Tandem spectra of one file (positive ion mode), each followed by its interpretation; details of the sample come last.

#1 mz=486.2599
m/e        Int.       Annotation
62.8913    0.01
70.0658    0.19       C4H8N+
72.0813    0.02       C4H10N+
113.0464   0.02
120.1009   0.02
155.0765   0.02
234.1123   0.35       C13H16NO3+
236.1275   0.05
251.1387   0.06       C13H19N2O3+
264.2093   0.03
291.1694   0.03
305.1865   0.06       C17H25N2O3+
310.2123   0.03
322.2129   0.07       C17H28N3O3+
468.2488   0.06
472.8066   0.02
486.2594   1.00       C26H36N3O6+ precursor
-> Best ion formula, uncertain: C26H36N3O6+. Observed at 3.7 min.

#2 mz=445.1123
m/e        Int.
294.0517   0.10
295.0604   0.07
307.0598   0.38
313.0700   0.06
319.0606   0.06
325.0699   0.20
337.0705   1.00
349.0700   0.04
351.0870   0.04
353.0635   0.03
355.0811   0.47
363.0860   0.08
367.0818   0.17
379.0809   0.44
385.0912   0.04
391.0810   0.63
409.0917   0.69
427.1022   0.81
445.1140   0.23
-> Ion formula C22H21O10+; adduct and structure open. Observed at 4.0 min.

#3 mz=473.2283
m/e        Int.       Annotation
72.0814    0.14       C4H10N+
82.8815    0.02
100.1124   0.43       C6H14N+
114.0916   0.05       C6H12NO+
117.1387   0.13       C6H17N2+
126.0912   0.06       C7H12NO+
167.0766   0.01
179.8683   0.01
283.0590   0.04
297.0752   0.03
315.0860   0.02
329.9831   0.07
347.9945   0.05
410.1594   0.07
428.1712   0.11       C23H26NO7+
455.2180   0.05       C25H31N2O6+
473.2282   1.00       C25H33N2O7+ precursor
-> Best ion formula, uncertain: C25H33N2O7+. Observed at 4.2 min.
Ranked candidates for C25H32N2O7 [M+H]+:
  CCN(CC)CCOc1cc(C)c(C(=O)OC(C)C)c(-c2ccccc2[N+](=O)[O-])c1C(=O)OC 0.10
  something else 0.90

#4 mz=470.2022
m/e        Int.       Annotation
85.0290    0.11       C4H5O2+
118.9479   0.04
145.0498   0.10       C6H9O4+
168.9015   0.05
187.0389   1.00       C11H7O3+
227.0693   0.07
263.0913   0.26       C14H15O5+
355.2070   0.04
-> Best ion formula, uncertain: C22H32NO10+. Observed at 4.3 min.

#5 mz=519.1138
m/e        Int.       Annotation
271.0603   0.05       C15H11O5+
283.0600   0.26       C16H11O5+
295.0600   0.47       C17H11O5+
313.0704   1.00
337.0701   0.22
343.0810   0.07
351.0862   0.06       C20H15O6+
361.0700   0.05
379.0813   0.17       C21H15O7+
397.0919   0.11       C21H17O8+
399.0702   0.07
415.1024   0.07       C21H19O9+
433.1125   0.04
439.1024   0.16       C23H19O9+
457.1129   0.10       C23H21O10+
483.0914   0.08
501.1031   0.15       C24H21O12+
519.1132   0.31       C24H23O13+ precursor
-> C24H23O13+; most likely C24H22O13 as [M+H]+. No structure assigned. Observed at 4.7 min.

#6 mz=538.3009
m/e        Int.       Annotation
81.0342    0.02       C5H5O+
82.8776    0.02
121.0648   0.29       C8H9O+
127.0393   0.03       C6H7O3+
136.0617   0.05
147.1168   0.07       C11H15+
154.8216   0.02
165.1271   0.03       C11H17O+
166.1225   0.27       C10H16NO+
229.1446   0.03       C12H21O4+
289.0601   0.02
290.0622   0.02
355.1759   0.02       C18H27O7+
522.3200   0.02
538.3012   1.00       C28H44NO9+ precursor
-> Best ion formula, uncertain: C28H44NO9+. Class: Prenol lipids. A better scan would help confirm this. Observed at 5.0 min.

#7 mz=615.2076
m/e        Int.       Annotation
175.0390   0.16       C10H7O3+
207.0651   1.00       C11H11O4+
229.0859   0.16       C14H13O3+
247.0967   0.08       C14H15O4+
351.1072   0.05
-> C31H35O13+; most likely C31H34O13 as [M+H]+. No structure assigned. Class: Coumarins and derivatives. Observed at 5.3 min.
Ranked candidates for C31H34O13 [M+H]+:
  COc1cc(C=CC(=O)OCC2OC(OC(C)(C)C3Cc4cc5ccc(=O)oc5cc4O3)C(O)C(O)C2O)cc(OC)c1O (in silico) 0.14
  something else 0.86

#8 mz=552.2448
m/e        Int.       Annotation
85.0597    0.05
85.0649    0.06       C5H9O+
93.0703    1.00       C7H9+
107.0857   0.48       C8H11+
135.1169   0.87       C10H15+
203.0344   0.40       C11H7O4+
215.0340   0.14       C12H7O4+
221.0443   0.47       C11H9O5+
233.0434   0.07
355.1551   0.08       C21H23O5+
470.9024   0.06
-> Best ion formula, uncertain: C27H38NO11+. Observed at 5.7 min.
Ranked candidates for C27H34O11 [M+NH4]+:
  CC(=CCOc1c2ccoc2cc2oc(=O)ccc12)CCC(OC1OC(CO)C(O)C(O)C1O)C(C)(C)O 0.11
  CC(=CCOc1c2ccoc2cc2oc(=O)ccc12)CCC(OCC1OC(O)C(O)C(O)C1O)C(C)(C)O 0.04
  something else 0.85

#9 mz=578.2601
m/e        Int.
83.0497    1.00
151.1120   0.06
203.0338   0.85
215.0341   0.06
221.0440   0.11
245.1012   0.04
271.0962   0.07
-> Low-mass fragments fit 151.1120 C10H15O+, 83.0497 C5H7O+. No formula scored well. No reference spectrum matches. Observed at 5.9 min.

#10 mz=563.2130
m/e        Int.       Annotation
69.0708    0.05       C5H9+
91.9625    0.04
187.0401   0.06       C11H7O3+
199.0399   0.05       C12H7O3+
229.0863   0.14       C14H13O3+
231.7839   0.04
241.0861   0.33       C15H13O3+
259.0961   0.59
259.1208   0.04
263.2661   0.04
297.1479   0.30
315.1590   1.00       C19H23O4+
337.6862   0.09
-> C28H35O12+; most likely C28H34O12 as [M+H]+. No structure assigned. A better scan would help confirm this. Observed at 6.2 min.

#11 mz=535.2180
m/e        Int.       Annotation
57.0707    0.38       C4H9+
85.0653    0.57       C5H9O+
153.1273   0.14       C10H17O+
179.0342   0.04       C9H7O4+
189.0546   0.05       C11H9O3+
203.0337   1.00       C11H7O4+
215.0337   0.94       C12H7O4+
221.0441   0.13       C11H9O5+
227.0339   0.06       C13H7O4+
229.0862   0.06       C14H13O3+
233.0441   0.30       C12H9O5+
245.0441   0.14
255.0646   0.12
257.0443   0.08       C14H9O5+
269.0446   0.05       C15H9O5+
271.0963   0.69       C16H15O4+
273.0754   0.17
281.0450   0.03
295.0959   0.08
311.0548   0.04
311.1633   0.04
337.1432   0.06
-> C27H35O11+; most likely C27H34O11 as [M+H]+. No structure assigned. Observed at 6.2 min.

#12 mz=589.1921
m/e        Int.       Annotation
74.0230    0.04
74.9659    0.04
153.0182   0.51       C7H5O4+
171.0287   0.26       C7H7O5+
189.1281   0.08       C13H17O+
267.0658   0.13       C16H11O4+
279.1380   0.05       C19H19O2+
285.0764   0.15       C16H13O5+
326.7249   0.05
341.1381   1.00
579.5522   0.05
-> C29H33O13+; most likely C29H32O13 as [M+H]+. No structure assigned. Observed at 6.6 min.

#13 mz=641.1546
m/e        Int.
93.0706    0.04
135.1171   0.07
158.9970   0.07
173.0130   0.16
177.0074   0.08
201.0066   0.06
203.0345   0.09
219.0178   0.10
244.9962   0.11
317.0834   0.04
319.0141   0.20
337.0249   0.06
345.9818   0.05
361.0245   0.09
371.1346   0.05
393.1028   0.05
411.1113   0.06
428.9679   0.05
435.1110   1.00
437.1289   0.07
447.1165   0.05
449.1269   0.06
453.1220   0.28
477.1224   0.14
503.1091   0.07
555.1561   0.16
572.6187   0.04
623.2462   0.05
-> Losses from the precursor: C3H2O3 to 555.1561. Low-mass fragments fit 135.1171 C10H15+. No formula scored well. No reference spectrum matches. Observed at 6.7 min.

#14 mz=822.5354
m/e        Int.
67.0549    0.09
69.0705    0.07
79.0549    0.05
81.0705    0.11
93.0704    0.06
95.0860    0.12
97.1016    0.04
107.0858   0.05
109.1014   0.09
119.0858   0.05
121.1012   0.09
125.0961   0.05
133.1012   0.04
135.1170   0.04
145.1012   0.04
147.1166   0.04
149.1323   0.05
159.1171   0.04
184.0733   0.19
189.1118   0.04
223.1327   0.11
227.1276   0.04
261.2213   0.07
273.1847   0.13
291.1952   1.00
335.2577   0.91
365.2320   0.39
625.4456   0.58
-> C45H76NO12+; most likely C45H72O12 as [M+NH4]+. No structure assigned. Observed at 7.9 min.

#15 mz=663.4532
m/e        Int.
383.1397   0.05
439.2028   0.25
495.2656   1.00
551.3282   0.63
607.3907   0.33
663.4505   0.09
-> [M+H]+ of C42H63O4P, probably Tris(2,4-di-tert-butylphenyl)phosphate, CC(C)(C)c1ccc(OP(=O)(Oc2ccc(C(C)(C)C)cc2C(C)(C)C)Oc2ccc(C(C)(C)C)cc2C(C)(C)C)c(C(C)(C)C)c1. Observed at 8.3 min.

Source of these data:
Species: Ficus carica
Acquired on: Orbitrap Fusion
Sample: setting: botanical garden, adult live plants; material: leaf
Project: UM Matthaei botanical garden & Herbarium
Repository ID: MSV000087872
